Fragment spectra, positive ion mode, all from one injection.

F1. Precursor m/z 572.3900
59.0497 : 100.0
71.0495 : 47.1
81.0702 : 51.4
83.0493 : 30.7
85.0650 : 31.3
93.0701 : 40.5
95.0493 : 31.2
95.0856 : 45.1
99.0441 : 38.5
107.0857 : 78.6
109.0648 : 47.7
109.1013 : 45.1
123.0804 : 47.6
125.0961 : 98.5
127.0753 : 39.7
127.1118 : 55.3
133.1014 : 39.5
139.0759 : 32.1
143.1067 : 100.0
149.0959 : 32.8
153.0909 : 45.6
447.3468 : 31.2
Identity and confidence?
Small ions: 107.0857 C8H11+, 81.0702 C6H9+, 59.0497 C3H7O+. Formula candidates: C29H54N3O8+ 0.34. Elutes at 4.1 min.

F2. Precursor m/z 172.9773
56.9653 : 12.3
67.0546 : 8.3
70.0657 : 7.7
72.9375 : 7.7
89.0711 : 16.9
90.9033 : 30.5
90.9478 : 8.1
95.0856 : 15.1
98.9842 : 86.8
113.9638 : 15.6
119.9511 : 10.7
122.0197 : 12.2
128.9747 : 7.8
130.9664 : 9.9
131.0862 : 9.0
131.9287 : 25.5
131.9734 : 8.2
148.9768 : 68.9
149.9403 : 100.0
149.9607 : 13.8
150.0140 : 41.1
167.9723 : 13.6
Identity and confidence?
Reads as inorganic or metal-containing ion. Estimated probability 0.80. Elutes at 9.0 min.

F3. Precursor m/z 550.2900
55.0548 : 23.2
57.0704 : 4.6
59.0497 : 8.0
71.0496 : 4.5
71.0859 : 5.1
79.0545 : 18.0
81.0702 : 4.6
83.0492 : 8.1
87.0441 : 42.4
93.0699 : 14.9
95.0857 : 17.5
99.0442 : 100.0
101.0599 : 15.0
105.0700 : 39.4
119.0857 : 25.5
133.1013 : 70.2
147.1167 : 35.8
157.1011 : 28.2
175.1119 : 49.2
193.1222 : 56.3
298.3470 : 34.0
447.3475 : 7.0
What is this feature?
Small ions: 105.0700 C8H9+, 99.0442 C5H7O2+, 87.0441 C4H7O2+. Formula candidates: C27H46NNaO7P+ 0.08. Elutes at 7.6 min.

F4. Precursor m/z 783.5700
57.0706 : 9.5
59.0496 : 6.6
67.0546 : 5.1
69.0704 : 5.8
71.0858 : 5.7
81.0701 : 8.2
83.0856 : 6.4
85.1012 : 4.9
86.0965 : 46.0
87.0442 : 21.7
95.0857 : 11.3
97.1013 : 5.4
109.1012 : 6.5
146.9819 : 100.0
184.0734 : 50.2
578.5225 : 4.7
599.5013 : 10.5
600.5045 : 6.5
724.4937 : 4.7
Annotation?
Small ions: 95.0857 C7H11+, 87.0442 C4H7O2+, 86.0965 C5H12N+. Elutes at 7.6 min.

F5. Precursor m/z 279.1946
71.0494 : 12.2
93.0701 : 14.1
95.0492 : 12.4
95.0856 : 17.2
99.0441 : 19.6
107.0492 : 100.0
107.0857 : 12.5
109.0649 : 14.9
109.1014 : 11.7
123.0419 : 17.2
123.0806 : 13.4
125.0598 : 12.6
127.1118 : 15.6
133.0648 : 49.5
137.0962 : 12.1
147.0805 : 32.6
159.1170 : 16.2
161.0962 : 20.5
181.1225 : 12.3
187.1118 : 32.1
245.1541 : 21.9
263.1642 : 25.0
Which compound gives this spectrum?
Assigned ions: 133.0648 C9H9O+, 107.0492 C7H7O+. Likely formula C17H26O3 ([M+H]+, ion C17H27O3+). Estimated probability 0.72. Elutes at 2.8 min.

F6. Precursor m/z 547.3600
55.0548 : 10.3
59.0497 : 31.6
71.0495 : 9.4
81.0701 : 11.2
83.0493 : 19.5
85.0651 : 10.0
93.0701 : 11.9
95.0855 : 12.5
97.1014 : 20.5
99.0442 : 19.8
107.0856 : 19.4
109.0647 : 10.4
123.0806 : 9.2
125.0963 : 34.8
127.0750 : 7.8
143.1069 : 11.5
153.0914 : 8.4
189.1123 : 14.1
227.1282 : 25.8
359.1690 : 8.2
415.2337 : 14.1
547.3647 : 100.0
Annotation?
Small ions: 99.0442 C5H7O2+, 97.1014 C7H13+, 59.0497 C3H7O+. Formula candidates: C27H51N2O9+ 0.17; C32H51O7+ 0.13; C28H55N2O4S2+ 0.08. Elutes at 4.3 min.

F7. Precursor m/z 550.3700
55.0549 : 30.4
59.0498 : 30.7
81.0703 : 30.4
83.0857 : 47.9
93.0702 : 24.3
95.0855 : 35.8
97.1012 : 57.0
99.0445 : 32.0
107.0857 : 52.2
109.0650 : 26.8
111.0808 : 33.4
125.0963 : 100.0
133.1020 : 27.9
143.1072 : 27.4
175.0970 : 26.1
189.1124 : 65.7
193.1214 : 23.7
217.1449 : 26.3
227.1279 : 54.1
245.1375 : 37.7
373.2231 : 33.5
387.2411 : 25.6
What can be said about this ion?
Small ions: 107.0857 C8H11+, 97.1012 C7H13+, 83.0857 C6H11+. Elutes at 4.5 min.

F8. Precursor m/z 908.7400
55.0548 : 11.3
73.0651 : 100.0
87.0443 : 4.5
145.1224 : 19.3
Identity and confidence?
Small ions: 145.1224 C8H17O2+, 73.0651 C4H9O+, 55.0548 C4H7+. Elutes at 7.3 min.

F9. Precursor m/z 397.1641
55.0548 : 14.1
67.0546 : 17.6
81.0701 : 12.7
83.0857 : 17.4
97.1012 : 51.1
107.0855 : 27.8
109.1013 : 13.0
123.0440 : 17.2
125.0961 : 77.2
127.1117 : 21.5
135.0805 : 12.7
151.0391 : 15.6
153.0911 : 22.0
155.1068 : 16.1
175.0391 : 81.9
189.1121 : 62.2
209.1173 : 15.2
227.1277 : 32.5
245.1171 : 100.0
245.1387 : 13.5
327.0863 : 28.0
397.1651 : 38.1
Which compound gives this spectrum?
Main product ions: 245.1171 C15H17O3+, 175.0391 C10H7O3+. Best ion formula, uncertain: C23H25O6+. Estimated probability 0.56. Elutes at 3.9 min.

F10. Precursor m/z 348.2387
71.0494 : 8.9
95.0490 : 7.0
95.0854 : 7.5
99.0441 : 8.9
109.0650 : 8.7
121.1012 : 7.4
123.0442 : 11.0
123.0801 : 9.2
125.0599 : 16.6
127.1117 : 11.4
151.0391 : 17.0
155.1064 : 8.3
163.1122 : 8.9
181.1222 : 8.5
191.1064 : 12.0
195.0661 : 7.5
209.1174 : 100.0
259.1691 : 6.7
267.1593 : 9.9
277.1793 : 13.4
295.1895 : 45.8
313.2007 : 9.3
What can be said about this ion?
Peaks explained: 295.1895 C17H27O4+, 151.0391 C8H7O3+, 125.0599 C7H9O2+. Likely formula C17H30O6 ([M+NH4]+, ion C17H34NO6+). Estimated probability 0.83. Elutes at 2.2 min.

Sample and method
Organism or sample type: Homo sapiens
Instrument: Q Exactive
Extract: ethanol-water (9:1)
Clinical group: healthy
Material: oral cavity
Method: C18 positive ESI, Q Exactive
Dataset: Amerindians UrbanizationGradient
MassIVE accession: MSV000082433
